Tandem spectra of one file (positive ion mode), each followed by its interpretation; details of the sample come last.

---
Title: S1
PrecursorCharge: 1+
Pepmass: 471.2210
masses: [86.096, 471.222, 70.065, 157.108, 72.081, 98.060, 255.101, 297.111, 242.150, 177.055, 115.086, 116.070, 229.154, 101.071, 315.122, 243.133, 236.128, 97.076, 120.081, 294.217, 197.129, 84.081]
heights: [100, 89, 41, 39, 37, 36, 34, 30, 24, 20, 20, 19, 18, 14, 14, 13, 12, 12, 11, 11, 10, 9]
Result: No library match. No formula scored well. By mass alone: 157.108 C6H13N4O+, 120.081 C8H10N+, 116.070 C5H10NO2+, 115.086 C5H11N2O+, 101.071 C4H9N2O+, 97.076 C5H9N2+, 86.096 C5H12N+, 84.081 C5H10N+, 72.081 C4H10N+, 70.065 C4H8N+. RT 2.5 min.

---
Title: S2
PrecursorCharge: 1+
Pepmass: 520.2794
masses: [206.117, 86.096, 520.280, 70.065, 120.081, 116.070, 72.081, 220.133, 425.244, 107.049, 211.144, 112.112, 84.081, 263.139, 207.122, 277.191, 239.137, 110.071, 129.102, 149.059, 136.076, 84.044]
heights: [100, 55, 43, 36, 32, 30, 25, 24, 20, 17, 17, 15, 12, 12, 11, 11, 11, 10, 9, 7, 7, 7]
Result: Likely formula C22H41N5O7S ([M+H]+, ion C22H42N5O7S+). A better scan would help confirm this. RT 2.5 min.
Peaks:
- m/z 520.280 C22H42N5O7S+ (precursor)
- m/z 277.191 C16H25N2O2+
- m/z 263.139 C14H19N2O3+
- m/z 220.133 C13H18NO2+
- m/z 211.144 C11H19N2O2+
- m/z 206.117 C12H16NO2+
- m/z 149.059 C9H9O2+
- m/z 136.076 C8H10NO+
- m/z 129.102 C6H13N2O+
- m/z 120.081 C8H10N+
- m/z 116.070 C5H10NO2+
- m/z 112.112 C7H14N+
- m/z 110.071 C5H8N3+
- m/z 107.049 C7H7O+
- m/z 86.096 C5H12N+
- m/z 84.081 C5H10N+
- m/z 84.044 C4H6NO+
- m/z 72.081 C4H10N+
- m/z 70.065 C4H8N+

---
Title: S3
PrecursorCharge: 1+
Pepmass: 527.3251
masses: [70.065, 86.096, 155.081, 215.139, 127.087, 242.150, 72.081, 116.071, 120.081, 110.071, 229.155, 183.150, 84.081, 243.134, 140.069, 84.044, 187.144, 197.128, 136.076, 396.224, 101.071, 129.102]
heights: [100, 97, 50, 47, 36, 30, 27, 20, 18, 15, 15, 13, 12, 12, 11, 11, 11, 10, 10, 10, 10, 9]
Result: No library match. No formula scored well. By mass alone: 155.081 C7H11N2O2+, 127.087 C6H11N2O+, 120.081 C8H10N+, 116.071 C5H10NO2+, 110.071 C5H8N3+, 101.071 C4H9N2O+, 86.096 C5H12N+, 84.081 C5H10N+, 84.044 C4H6NO+, 72.081 C4H10N+, 70.065 C4H8N+. RT 2.5 min.

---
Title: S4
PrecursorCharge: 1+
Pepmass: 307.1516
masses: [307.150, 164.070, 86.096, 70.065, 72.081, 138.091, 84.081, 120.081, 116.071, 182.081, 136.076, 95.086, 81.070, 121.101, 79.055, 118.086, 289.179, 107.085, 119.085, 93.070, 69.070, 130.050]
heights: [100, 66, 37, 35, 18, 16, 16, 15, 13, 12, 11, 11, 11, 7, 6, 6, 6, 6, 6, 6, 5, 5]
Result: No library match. No formula scored well. By mass alone: 130.050 C5H8NO3+, 121.101 C9H13+, 120.081 C8H10N+, 119.085 C9H11+, 118.086 C5H12NO2+, 116.071 C5H10NO2+, 107.085 C8H11+, 95.086 C7H11+, 93.070 C7H9+, 86.096 C5H12N+, 84.081 C5H10N+, 81.070 C6H9+, 79.055 C6H7+, 72.081 C4H10N+, 70.065 C4H8N+, 69.070 C5H9+. RT 2.5 min.

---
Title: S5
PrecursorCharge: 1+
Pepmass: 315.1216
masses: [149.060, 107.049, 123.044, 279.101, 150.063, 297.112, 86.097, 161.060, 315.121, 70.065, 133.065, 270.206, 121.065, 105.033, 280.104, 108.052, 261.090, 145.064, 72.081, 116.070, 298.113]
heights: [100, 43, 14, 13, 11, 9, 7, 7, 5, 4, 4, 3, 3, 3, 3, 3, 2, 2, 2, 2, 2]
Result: Likely formula C18H18O5 ([M+H]+, ion C18H19O5+). Class: Furanoid lignans. RT 2.5 min.
Chance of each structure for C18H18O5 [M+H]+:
- 23% 4-Hydroxyenterolactone, O=C1OCC(Cc2cccc(O)c2)C1Cc1ccc(O)c(O)c1
- 20% 4'-Hydroxyenterolactone, O=C1OCC(Cc2ccc(O)c(O)c2)C1Cc1cccc(O)c1
- 6% 5-Hydroxyenterolactone, O=C1OCC(Cc2cccc(O)c2)C1Cc1cc(O)cc(O)c1
- 5% 2'-Hydroxyenterolactone, O=C1OCC(Cc2cccc(O)c2O)C1Cc1cccc(O)c1
- 46% not listed
Peaks:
- m/z 315.121 C18H19O5+ (precursor)
- m/z 297.112 C18H17O4+ (loss of H2O)
- m/z 279.101 C18H15O3+ (loss of 2 H2O)
- m/z 161.060 C10H9O2+ (loss of C8H10O3)
- m/z 149.060 C9H9O2+ (loss of C9H10O3)
- m/z 123.044 C7H7O2+ (loss of C11H12O3)
- m/z 107.049 C7H7O+

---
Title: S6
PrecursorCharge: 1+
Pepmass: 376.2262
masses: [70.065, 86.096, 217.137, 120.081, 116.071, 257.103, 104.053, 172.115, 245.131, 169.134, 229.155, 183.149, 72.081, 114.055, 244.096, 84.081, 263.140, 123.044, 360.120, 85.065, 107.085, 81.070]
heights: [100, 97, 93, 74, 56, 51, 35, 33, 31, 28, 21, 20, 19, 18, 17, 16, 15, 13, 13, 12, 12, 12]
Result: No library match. Ranked ion formulas (unconfirmed): C17H34N3O4S+ 0.18. By mass alone: 169.134 C9H17N2O+, 120.081 C8H10N+, 116.071 C5H10NO2+, 114.055 C5H8NO2+, 107.085 C8H11+, 86.096 C5H12N+, 85.065 C5H9O+, 84.081 C5H10N+, 81.070 C6H9+, 72.081 C4H10N+, 70.065 C4H8N+. RT 2.5 min.

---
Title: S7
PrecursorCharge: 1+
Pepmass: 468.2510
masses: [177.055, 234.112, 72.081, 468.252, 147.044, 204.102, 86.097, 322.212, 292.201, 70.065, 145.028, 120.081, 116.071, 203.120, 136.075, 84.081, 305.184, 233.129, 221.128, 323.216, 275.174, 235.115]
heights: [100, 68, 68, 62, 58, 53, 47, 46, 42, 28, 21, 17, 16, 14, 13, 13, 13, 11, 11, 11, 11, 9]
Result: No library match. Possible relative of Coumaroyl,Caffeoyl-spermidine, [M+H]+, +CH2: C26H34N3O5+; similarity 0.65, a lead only. Ranked ion formulas (unconfirmed): C23H38N3O5S+ 0.50. If right, neutral C23H37N3O5S, [M+H]+. If C23H38N3O5S+: main product ions: 322.212 C17H28N3O3+, 292.201 C16H26N3O2+, 275.174 C16H23N2O2+, 234.112 C13H16NO3+, 233.129 C13H17N2O2+, 221.128 C12H17N2O2+, 204.102 C12H14NO2+, 203.120 C9H19N2OS+, 177.055 C10H9O3+, 147.044 C9H7O2+, 145.028 C9H5O2+, 136.075 C8H10NO+, 120.081 C8H10N+, 116.071 C5H10NO2+, 86.097 C5H12N+, 84.081 C5H10N+, 72.081 C4H10N+, 70.065 C4H8N+. RT 2.5 min.

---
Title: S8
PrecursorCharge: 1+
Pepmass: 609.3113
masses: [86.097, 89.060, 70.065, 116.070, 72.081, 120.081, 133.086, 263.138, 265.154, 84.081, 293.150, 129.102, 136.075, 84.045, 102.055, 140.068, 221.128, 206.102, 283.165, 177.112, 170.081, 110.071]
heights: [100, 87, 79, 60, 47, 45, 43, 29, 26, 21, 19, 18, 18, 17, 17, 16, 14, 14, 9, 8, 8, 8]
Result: Likely formula C29H44N4O10 ([M+H]+, ion C29H45N4O10+). A better scan would help confirm this. RT 2.5 min.
Peaks:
- m/z 293.150 C15H21N2O4+
- m/z 283.165 C14H23N2O4+
- m/z 265.154 C14H21N2O3+
- m/z 263.138 C14H19N2O3+
- m/z 221.128 C12H17N2O2+
- m/z 206.102 C8H16NO5+
- m/z 177.112 C8H17O4+
- m/z 170.081 C8H12NO3+
- m/z 136.075 C8H10NO+
- m/z 133.086 C6H13O3+
- m/z 129.102 C6H13N2O+
- m/z 120.081 C8H10N+
- m/z 116.070 C5H10NO2+
- m/z 110.071 C5H8N3+
- m/z 102.055 C4H8NO2+
- m/z 89.060 C4H9O2+
- m/z 86.097 C5H12N+
- m/z 84.081 C5H10N+
- m/z 84.045 C4H6NO+
- m/z 72.081 C4H10N+
- m/z 70.065 C4H8N+

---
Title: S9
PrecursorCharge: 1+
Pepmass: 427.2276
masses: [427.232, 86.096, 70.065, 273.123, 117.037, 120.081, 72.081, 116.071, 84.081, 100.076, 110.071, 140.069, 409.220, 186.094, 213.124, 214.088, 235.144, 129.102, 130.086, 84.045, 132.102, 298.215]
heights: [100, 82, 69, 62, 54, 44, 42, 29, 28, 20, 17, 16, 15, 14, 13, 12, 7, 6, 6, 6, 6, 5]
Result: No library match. No formula scored well. By mass alone: 132.102 C6H14NO2+, 130.086 C6H12NO2+, 120.081 C8H10N+, 116.071 C5H10NO2+, 110.071 C5H8N3+, 86.096 C5H12N+, 84.081 C5H10N+, 84.045 C4H6NO+, 72.081 C4H10N+, 70.065 C4H8N+. RT 2.5 min.

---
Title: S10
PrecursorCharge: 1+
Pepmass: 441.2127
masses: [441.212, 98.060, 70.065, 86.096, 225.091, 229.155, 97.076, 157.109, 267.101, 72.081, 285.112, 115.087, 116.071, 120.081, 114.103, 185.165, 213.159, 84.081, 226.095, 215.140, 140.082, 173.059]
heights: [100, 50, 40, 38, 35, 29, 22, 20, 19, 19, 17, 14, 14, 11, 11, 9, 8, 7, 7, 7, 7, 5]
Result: Likely formula C23H28N4O5 ([M+H]+, ion C23H29N4O5+). RT 2.5 min.
Chance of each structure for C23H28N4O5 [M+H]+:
- 13% N=C(N)NCCCCNC(=O)C1c2cc(CCC(=O)O)ccc2OC1c1ccc(O)cc1 (in silico)
- 3% N=C(N)NCCCCNC(=O)C1C(c2ccc(O)cc2)C(C(=O)O)C1c1ccc(O)cc1 (in silico)
- 84% not listed
Peaks:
- m/z 441.212 C23H29N4O5+ (precursor)
- m/z 285.112 C17H17O4+ (loss of C6H12N4O)
- m/z 267.101 C17H15O3+ (loss of C6H14N4O2)
- m/z 229.155 C11H21N2O3+
- m/z 225.091 C15H13O2+
- m/z 215.140 C10H19N2O3+
- m/z 213.159 C11H21N2O2+
- m/z 185.165 C10H21N2O+
- m/z 173.059 C11H9O2+
- m/z 157.109 C6H13N4O+
- m/z 140.082 C6H10N3O+
- m/z 120.081 C8H10N+
- m/z 116.071 C5H10NO2+
- m/z 115.087 C5H11N2O+
- m/z 114.103 C5H12N3+
- m/z 98.060 C5H8NO+
- m/z 97.076 C5H9N2+
- m/z 86.096 C5H12N+
- m/z 84.081 C5H10N+
- m/z 72.081 C4H10N+
- m/z 70.065 C4H8N+

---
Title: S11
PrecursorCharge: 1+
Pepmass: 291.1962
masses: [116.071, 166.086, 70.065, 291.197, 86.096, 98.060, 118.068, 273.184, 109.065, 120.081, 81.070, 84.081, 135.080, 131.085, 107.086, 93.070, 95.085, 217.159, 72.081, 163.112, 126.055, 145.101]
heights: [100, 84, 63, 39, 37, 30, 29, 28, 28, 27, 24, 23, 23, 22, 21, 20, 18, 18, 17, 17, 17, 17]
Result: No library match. No formula scored well. By mass alone: 163.112 C11H15O+, 145.101 C11H13+, 131.085 C10H11+, 107.086 C8H11+, 95.085 C7H11+, 93.070 C7H9+, 86.096 C5H12N+, 84.081 C5H10N+, 81.070 C6H9+, 72.081 C4H10N+, 70.065 C4H8N+. RT 2.5 min.

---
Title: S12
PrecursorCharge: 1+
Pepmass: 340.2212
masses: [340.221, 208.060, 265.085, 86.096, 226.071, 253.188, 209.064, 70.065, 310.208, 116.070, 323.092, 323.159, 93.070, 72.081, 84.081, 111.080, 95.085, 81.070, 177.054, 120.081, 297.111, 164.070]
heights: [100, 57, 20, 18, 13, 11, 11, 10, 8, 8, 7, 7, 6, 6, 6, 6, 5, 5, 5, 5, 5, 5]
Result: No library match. No formula scored well. By mass alone: 120.081 C8H10N+, 116.070 C5H10NO2+, 95.085 C7H11+, 93.070 C7H9+, 86.096 C5H12N+, 84.081 C5H10N+, 81.070 C6H9+, 72.081 C4H10N+, 70.065 C4H8N+. RT 2.5 min.

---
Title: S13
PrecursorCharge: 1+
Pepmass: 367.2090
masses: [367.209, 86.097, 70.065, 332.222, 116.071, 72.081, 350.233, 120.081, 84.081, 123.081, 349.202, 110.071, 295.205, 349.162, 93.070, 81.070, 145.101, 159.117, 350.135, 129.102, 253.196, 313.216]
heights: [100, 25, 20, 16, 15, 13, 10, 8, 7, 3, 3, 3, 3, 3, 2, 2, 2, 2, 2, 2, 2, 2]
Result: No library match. No formula scored well. By mass alone: 159.117 C12H15+, 145.101 C11H13+, 123.081 C8H11O+, 120.081 C8H10N+, 116.071 C5H10NO2+, 93.070 C7H9+, 86.097 C5H12N+, 84.081 C5H10N+, 81.070 C6H9+, 72.081 C4H10N+, 70.065 C4H8N+. RT 2.6 min.

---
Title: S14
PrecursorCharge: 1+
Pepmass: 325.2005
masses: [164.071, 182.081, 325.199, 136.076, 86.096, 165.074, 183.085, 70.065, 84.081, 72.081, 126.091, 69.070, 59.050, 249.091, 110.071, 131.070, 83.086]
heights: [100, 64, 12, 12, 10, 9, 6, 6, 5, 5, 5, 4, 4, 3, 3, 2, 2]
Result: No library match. No formula scored well. By mass alone: 86.096 C5H12N+, 84.081 C5H10N+, 70.065 C4H8N+. RT 2.6 min.

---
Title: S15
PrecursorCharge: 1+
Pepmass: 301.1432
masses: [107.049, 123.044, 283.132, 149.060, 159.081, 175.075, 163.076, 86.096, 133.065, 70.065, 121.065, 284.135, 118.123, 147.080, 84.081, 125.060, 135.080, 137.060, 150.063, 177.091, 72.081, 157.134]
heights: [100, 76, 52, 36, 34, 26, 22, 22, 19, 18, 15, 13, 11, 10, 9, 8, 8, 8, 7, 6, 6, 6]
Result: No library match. No formula scored well. Precursor loses H2O to 283.132. By mass alone: 157.134 C8H17N2O+, 125.060 C7H9O2+, 123.044 C7H7O2+, 121.065 C8H9O+, 118.123 C6H16NO+, 107.049 C7H7O+, 86.096 C5H12N+, 84.081 C5H10N+, 72.081 C4H10N+, 70.065 C4H8N+. RT 2.6 min.

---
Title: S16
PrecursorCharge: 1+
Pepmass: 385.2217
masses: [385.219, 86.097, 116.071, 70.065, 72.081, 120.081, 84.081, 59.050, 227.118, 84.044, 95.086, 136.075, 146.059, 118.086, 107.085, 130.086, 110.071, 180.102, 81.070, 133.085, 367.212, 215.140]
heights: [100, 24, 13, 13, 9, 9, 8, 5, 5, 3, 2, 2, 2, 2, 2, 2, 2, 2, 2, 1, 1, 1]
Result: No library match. Ranked ion formulas (unconfirmed): C21H29N4O3+ 0.17. By mass alone: 120.081 C8H10N+, 118.086 C5H12NO2+, 116.071 C5H10NO2+, 110.071 C5H8N3+, 107.085 C8H11+, 95.086 C7H11+, 86.097 C5H12N+, 84.081 C5H10N+, 84.044 C4H6NO+, 81.070 C6H9+, 72.081 C4H10N+, 70.065 C4H8N+, 59.050 C3H7O+. RT 2.6 min.

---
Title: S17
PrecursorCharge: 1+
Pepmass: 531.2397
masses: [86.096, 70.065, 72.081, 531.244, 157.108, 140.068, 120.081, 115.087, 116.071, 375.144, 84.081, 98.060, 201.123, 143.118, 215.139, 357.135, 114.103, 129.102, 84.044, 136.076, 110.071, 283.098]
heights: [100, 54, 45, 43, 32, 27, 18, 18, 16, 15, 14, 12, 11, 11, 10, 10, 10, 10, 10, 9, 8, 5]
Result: Ion formula probably C24H36N4NaO8+. Another ion of the same compound would help confirm this. RT 2.6 min.
Peaks:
- m/z 531.244 C24H36N4NaO8+ (precursor)
- m/z 283.098 C18H11N4+
- m/z 215.139 C10H19N2O3+
- m/z 201.123 C9H17N2O3+
- m/z 157.108 C6H13N4O+
- m/z 143.118 C7H15N2O+
- m/z 140.068 C5H11NNaO2+
- m/z 136.076 C8H10NO+
- m/z 129.102 C6H13N2O+
- m/z 120.081 C8H10N+
- m/z 116.071 C5H10NO2+
- m/z 115.087 C5H11N2O+
- m/z 114.103 C5H12N3+
- m/z 110.071 C5H8N3+
- m/z 98.060 C5H8NO+
- m/z 86.096 C5H12N+
- m/z 84.081 C5H10N+
- m/z 84.044 C4H6NO+
- m/z 72.081 C4H10N+
- m/z 70.065 C4H8N+

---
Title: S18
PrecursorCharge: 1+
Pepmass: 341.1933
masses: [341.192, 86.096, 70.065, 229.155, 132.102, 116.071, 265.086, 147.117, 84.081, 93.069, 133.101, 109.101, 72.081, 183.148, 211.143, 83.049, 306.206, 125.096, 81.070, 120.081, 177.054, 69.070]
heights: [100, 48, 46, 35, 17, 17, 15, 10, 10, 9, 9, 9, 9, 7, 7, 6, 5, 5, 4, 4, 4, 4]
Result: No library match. No formula scored well. By mass alone: 147.117 C11H15+, 133.101 C10H13+, 120.081 C8H10N+, 116.071 C5H10NO2+, 109.101 C8H13+, 93.069 C7H9+, 86.096 C5H12N+, 84.081 C5H10N+, 83.049 C5H7O+, 81.070 C6H9+, 72.081 C4H10N+, 70.065 C4H8N+, 69.070 C5H9+. RT 2.6 min.

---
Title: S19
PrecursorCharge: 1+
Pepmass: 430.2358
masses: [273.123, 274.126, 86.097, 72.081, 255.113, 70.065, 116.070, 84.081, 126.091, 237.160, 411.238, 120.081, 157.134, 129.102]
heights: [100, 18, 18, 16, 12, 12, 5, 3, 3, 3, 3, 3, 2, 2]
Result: Ion formula probably C23H32N3O5+. A better scan would help confirm this. RT 2.6 min.
Peaks:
- m/z 273.123 C15H17N2O3+ (loss of C8H15NO2)
- m/z 255.113 C15H15N2O2+ (loss of C8H17NO3)
- m/z 116.070 C5H10NO2+
- m/z 86.097 C5H12N+
- m/z 72.081 C4H10N+
- m/z 70.065 C4H8N+

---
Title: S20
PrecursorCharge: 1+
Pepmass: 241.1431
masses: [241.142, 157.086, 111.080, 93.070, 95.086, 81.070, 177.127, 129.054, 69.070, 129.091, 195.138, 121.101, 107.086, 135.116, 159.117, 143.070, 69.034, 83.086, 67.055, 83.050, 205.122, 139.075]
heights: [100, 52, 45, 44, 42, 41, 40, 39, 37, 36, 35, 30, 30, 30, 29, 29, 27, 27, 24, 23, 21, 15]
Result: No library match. No formula scored well. Precursor loses 2 H2O to 205.122, CH2O2 to 195.138, CH2O2 + H2O to 177.127, C6H10O4 to 95.086. By mass alone: 157.086 C8H13O3+, 135.116 C10H15+, 121.101 C9H13+, 111.080 C7H11O+, 107.086 C8H11+, 95.086 C7H11+, 93.070 C7H9+, 83.086 C6H11+, 83.050 C5H7O+, 81.070 C6H9+, 69.070 C5H9+, 69.034 C4H5O+, 67.055 C5H7+. RT 2.6 min.

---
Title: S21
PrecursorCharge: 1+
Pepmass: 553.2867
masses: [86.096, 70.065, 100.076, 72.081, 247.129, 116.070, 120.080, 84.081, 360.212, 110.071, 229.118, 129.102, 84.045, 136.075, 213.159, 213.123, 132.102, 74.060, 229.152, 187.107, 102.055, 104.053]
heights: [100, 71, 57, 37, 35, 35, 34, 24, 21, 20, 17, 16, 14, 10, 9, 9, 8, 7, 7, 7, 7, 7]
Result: Ion formula probably C26H41N4O9+. Another ion of the same compound would help confirm this. RT 2.6 min.
Peaks:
- m/z 360.212 C16H30N3O6+ (loss of C10H11NO3)
- m/z 247.129 C10H19N2O5+
- m/z 229.118 C10H17N2O4+
- m/z 213.159 C11H21N2O2+
- m/z 213.123 C10H17N2O3+
- m/z 187.107 C8H15N2O3+
- m/z 136.075 C8H10NO+
- m/z 132.102 C6H14NO2+
- m/z 129.102 C6H13N2O+
- m/z 120.080 C8H10N+
- m/z 116.070 C5H10NO2+
- m/z 110.071 C5H8N3+
- m/z 102.055 C4H8NO2+
- m/z 100.076 C5H10NO+
- m/z 86.096 C5H12N+
- m/z 84.081 C5H10N+
- m/z 84.045 C4H6NO+
- m/z 74.060 C3H8NO+
- m/z 72.081 C4H10N+
- m/z 70.065 C4H8N+

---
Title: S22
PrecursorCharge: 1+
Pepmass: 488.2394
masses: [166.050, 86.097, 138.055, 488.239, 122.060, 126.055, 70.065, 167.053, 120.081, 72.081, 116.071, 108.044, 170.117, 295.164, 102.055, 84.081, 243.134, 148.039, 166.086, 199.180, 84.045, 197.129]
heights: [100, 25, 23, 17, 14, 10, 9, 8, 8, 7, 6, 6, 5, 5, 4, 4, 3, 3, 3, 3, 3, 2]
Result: Ion formula probably C25H34N3O7+. Another ion of the same compound would help confirm this. RT 2.6 min.
Peaks:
- m/z 488.239 C25H34N3O7+ (precursor)
- m/z 295.164 C15H23N2O4+ (loss of C10H11NO3)
- m/z 170.117 C9H16NO2+
- m/z 166.050 C8H8NO3+
- m/z 138.055 C7H8NO2+
- m/z 126.055 C6H8NO2+
- m/z 122.060 C7H8NO+
- m/z 120.081 C8H10N+
- m/z 116.071 C5H10NO2+
- m/z 108.044 C6H6NO+
- m/z 102.055 C4H8NO2+
- m/z 86.097 C5H12N+
- m/z 72.081 C4H10N+
- m/z 70.065 C4H8N+

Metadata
Organism or sample type: Mus musculus
Mass spectrometer: Q Exactive
Sample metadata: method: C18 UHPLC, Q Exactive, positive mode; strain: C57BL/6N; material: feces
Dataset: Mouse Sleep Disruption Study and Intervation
